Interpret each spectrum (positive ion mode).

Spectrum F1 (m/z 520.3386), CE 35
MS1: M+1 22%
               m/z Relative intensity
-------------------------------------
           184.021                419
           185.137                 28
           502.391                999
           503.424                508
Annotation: Ion formula probably C26H51NO7P+. This scan alone may not settle the call. Some main peaks are unassigned, so the spectrum may be mixed. RT 5004 s.

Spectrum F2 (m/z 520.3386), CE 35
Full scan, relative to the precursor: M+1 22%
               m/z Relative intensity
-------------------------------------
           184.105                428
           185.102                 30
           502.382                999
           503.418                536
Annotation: Ion formula probably C26H51NO7P+. This scan alone may not settle the call. Some main peaks are unassigned, so the spectrum may be mixed. RT 5005 s.

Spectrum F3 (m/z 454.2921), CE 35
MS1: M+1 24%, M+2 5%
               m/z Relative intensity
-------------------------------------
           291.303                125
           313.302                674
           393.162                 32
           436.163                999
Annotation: Ion formula probably C21H45NO7P+. Some main peaks are unassigned, so the spectrum may be mixed. RT 5006 s.

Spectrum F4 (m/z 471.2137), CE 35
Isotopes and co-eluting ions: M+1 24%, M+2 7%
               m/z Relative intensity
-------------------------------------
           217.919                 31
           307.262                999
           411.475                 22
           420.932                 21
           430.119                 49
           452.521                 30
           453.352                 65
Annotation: Tentative formulas, best first: C23H36O8P+ (31% of fragment height). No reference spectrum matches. RT 5006 s.

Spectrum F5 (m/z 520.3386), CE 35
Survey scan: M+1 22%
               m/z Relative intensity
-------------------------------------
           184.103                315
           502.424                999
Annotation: Ion formula probably C26H51NO7P+. This scan alone may not settle the call. Some main peaks are unassigned, so the spectrum may be mixed. RT 5007 s.

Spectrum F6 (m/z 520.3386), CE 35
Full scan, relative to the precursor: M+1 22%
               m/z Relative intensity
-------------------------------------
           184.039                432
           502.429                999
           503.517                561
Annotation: Ion formula probably C26H51NO7P+. This scan alone may not settle the call. Some main peaks are unassigned, so the spectrum may be mixed. RT 5007 s.

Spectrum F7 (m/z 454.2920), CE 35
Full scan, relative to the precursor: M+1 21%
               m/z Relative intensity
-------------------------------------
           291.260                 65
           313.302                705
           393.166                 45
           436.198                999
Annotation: Ion formula probably C21H45NO7P+. Some main peaks are unassigned, so the spectrum may be mixed. RT 5007 s.

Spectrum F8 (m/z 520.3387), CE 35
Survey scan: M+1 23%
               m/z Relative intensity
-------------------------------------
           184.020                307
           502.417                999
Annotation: Ion formula probably C26H51NO7P+. This scan alone may not settle the call. Some main peaks are unassigned, so the spectrum may be mixed. RT 5008 s.

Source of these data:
Listed for the study as a whole: Petroselinum crispum, blank sample
Instrument: LTQ-FT (Thermo Fisher Scientific)
Sample: cultivar: Paramount; tissue: shoot; organism: Petroselinum crispum; treatment: cultivation shelf grown, 34S labeled
Title: LC-MS analysis of parsley
